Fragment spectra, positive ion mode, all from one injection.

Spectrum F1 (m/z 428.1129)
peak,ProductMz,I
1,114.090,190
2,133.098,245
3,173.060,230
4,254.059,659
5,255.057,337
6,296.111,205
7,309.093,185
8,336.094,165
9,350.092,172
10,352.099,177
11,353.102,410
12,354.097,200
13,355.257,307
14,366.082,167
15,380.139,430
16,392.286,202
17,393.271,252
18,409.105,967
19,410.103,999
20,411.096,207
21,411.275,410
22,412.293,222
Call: Mass differences fit H2O to 410.103. No confident formula. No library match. RT 18.2 min.

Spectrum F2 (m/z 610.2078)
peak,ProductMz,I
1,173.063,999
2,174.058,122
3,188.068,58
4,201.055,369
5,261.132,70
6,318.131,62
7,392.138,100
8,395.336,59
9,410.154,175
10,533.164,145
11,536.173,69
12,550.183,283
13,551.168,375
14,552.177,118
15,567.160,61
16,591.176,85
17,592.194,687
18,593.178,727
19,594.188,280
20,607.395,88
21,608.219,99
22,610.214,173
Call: Mass differences fit NH3 to 593.178, H2O to 592.194, C2H4O2 to 550.183. Formula candidates: C27H36N3O11S+ 0.42. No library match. RT 18.2 min.

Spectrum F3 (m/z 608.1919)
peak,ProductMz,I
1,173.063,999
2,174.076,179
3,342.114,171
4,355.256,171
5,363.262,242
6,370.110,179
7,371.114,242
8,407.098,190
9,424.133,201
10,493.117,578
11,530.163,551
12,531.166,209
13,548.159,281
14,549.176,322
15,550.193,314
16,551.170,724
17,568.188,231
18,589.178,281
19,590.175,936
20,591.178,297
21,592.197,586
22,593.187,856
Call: Mass differences fit H2O to 590.175. No confident formula. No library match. RT 17.7 min.

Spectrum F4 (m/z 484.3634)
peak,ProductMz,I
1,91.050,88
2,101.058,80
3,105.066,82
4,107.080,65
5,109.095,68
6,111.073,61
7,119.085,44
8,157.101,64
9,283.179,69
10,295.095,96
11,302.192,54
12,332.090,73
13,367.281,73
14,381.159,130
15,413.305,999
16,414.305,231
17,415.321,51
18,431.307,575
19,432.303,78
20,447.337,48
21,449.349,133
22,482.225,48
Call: Likely formula C27H46O6 ([M+NH4]+, ion C27H50NO6+). (p = 0.83). RT 17.9 min.
Candidates for C27H46O6 [M+NH4]+, with the chance of each: COCCOC(=O)CCC(C)C1CCC2C3C(O)CC4CC(O)CCC4(C)C3CC(O)C12C (15%); CC(CCC(O)C(C)C(=O)O)C1CCC2C3C(O)CC4CC(O)CCC4(C)C3CC(O)C12C (12%); CC(CC(O)CC(C)C1CCC2C3C(O)CC4CC(O)CCC4(C)C3CC(O)C12C)C(=O)O (11%); CC(CCCC(C)C1CCC2C3C(O)C(O)C4CC(O)CCC4(C)C3CC(O)C12C)C(=O)O (6%); something else (56%)
Peak assignments: m/z 101.058 C5H9O2+; m/z 119.085 C9H11+; m/z 157.101 C12H13+; m/z 302.192 C15H28NO5+; m/z 367.281 C22H39O4+; m/z 413.305 C27H41O3+ (loss of H9NO3)

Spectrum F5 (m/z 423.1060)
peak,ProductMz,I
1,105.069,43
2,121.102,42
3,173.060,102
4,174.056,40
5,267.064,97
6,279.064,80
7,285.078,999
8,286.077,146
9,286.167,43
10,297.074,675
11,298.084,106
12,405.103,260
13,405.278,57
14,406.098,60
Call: Formula candidates: C18H19N2O10+ 0.09. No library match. RT 17.9 min.

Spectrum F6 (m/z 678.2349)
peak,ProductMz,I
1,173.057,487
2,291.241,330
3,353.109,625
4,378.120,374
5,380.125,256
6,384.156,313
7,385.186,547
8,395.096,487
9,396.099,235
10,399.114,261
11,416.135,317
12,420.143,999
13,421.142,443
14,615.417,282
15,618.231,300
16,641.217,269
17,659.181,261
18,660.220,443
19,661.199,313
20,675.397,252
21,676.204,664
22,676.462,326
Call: Mass differences fit H2O to 660.220. No confident formula. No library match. RT 18.1 min.

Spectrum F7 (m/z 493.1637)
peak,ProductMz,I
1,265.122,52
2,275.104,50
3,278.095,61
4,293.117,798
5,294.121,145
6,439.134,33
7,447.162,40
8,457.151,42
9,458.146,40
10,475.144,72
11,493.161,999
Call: Formula candidates: C26H25N2O8+ 0.14. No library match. RT 18.4 min.

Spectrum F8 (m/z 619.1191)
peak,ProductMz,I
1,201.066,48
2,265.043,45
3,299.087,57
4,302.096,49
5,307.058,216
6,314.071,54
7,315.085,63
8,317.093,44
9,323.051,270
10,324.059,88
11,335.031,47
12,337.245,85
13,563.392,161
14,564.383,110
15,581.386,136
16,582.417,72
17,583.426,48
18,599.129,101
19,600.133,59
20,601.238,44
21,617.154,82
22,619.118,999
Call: Ion formula probably C33H24NaO11+. Another ion of the same compound would help confirm this. RT 17.9 min.

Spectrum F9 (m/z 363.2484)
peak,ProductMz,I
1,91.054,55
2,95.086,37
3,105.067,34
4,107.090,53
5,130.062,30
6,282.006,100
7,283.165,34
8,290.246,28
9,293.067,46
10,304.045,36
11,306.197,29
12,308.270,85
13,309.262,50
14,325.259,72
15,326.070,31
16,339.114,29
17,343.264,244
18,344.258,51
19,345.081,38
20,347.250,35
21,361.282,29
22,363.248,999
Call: By mass alone: 95.086 C7H11+. No confident formula. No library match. RT 18.6 min.

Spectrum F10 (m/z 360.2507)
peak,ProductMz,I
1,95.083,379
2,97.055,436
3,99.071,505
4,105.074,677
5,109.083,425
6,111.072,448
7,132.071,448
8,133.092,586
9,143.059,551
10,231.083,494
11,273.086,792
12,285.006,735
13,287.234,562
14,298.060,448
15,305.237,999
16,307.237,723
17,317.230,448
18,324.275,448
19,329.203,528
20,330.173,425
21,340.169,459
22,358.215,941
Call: Mass differences fit HCl to 324.275. No confident formula. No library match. RT 18.5 min.

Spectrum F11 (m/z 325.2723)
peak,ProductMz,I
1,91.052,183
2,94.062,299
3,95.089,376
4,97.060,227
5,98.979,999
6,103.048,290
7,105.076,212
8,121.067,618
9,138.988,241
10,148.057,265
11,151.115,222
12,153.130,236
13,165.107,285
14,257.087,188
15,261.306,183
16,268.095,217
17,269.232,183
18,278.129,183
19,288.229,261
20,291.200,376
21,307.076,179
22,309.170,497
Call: Ion formula probably C20H37O3+. The call may need more than this one scan. Some main peaks are unassigned, so the spectrum may be mixed. RT 18.6 min.

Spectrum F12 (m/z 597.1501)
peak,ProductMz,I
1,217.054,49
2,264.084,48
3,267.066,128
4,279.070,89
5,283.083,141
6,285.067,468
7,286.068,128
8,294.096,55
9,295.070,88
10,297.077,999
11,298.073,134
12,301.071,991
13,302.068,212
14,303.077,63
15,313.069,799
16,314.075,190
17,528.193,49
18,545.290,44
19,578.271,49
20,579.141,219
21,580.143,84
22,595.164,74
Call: Formula candidates: C32H25N2O10+ 0.15. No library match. RT 17.9 min.

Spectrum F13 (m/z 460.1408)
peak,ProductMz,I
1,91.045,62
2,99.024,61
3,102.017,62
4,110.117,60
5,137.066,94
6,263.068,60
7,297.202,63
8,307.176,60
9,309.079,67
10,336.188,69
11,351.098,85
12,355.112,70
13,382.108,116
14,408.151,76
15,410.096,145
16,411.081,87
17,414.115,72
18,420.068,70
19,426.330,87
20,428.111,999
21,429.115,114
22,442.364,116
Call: Mass differences fit CH4O to 428.111. By mass alone: 102.017 C3H4NO3+. No confident formula. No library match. RT 18.2 min.

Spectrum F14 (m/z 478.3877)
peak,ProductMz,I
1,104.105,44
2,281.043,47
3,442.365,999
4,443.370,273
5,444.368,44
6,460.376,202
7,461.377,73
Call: Mass differences fit H2O to 460.376, 2 H2O to 442.365. Formula candidates: C27H53NNaO4+ 0.08. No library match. RT 18.2 min.

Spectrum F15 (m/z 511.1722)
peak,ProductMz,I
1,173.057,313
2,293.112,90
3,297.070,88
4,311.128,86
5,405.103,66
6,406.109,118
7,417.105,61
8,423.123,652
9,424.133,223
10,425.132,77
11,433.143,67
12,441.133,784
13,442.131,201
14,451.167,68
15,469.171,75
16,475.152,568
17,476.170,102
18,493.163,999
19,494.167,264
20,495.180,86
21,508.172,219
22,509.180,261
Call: Mass differences fit H2O to 493.163, 2 H2O to 475.152. No confident formula. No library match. RT 17.8 min.

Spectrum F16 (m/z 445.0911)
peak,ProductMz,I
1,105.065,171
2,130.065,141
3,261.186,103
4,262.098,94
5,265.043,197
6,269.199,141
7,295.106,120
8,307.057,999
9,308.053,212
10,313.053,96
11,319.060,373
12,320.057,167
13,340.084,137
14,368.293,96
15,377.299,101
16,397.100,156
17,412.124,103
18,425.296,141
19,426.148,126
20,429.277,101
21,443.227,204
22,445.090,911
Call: By mass alone: 130.065 C9H8N+. Formula candidates: C17H21N2O10S+ 0.14. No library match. RT 17.9 min.

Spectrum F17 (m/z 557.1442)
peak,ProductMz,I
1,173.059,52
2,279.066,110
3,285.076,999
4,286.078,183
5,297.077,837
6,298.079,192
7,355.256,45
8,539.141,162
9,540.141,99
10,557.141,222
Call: Ion formula probably C31H25O10+. RT 18.5 min.

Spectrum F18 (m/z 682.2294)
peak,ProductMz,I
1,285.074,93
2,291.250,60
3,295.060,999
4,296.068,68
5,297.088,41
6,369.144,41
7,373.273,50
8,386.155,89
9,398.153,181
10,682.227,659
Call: Formula candidates: C26H40N3O18+ 0.39. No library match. RT 18.3 min.

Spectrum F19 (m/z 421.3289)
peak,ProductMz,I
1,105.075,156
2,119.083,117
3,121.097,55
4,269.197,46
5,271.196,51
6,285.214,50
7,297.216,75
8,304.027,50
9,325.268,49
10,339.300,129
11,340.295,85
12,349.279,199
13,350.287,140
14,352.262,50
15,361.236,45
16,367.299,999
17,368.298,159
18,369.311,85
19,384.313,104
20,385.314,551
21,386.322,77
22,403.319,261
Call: [M+H]+ of C26H44O4; best candidate, uncertain: Obeticholic acid, CCC1C(O)C2C3CCC(C(C)CCC(=O)O)C3(C)CCC2C2(C)CCC(O)CC12. RT 18.2 min.

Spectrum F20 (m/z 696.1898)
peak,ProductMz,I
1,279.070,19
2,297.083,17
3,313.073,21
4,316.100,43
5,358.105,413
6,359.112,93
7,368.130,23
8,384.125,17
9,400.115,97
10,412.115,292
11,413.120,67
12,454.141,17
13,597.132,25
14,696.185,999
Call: Formula candidates: C34H34NO15+ 0.13. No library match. RT 17.9 min.

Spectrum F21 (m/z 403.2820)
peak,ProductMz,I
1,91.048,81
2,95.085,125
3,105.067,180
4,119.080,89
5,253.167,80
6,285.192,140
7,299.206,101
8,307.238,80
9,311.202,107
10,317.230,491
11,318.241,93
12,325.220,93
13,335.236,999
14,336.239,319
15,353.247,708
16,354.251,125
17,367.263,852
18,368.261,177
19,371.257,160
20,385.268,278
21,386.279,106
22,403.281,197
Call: Mass differences fit H2O to 385.268. By mass alone: 95.085 C7H11+. No confident formula. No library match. RT 18.7 min.

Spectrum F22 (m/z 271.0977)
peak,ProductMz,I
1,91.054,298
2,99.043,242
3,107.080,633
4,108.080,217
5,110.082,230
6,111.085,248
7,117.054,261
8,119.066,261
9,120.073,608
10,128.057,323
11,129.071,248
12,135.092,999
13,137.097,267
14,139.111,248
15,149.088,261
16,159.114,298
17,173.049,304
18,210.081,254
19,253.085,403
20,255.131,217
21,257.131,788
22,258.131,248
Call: Mass differences fit H2O to 253.085. By mass alone: 137.097 C9H13O+. No confident formula. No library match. RT 17.8 min.

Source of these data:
Sample origin: Bacteria (unidentified marine isolate)
MS platform: micrOTOF-Q II
Preparation in this study: Cultures in A1 liquid medium extracted with ethyl acetate; reverse phase C18 LC-MS on micrOTOF-Q II, electrospray positive mode.
Extract: ethyl acetate
Method: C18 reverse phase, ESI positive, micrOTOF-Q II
Material: bacterial culture extract
Insecticidal activity class: B
Medium: A1 liquid medium
Study: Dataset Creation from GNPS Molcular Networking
Keywords: Marine, Bacteria
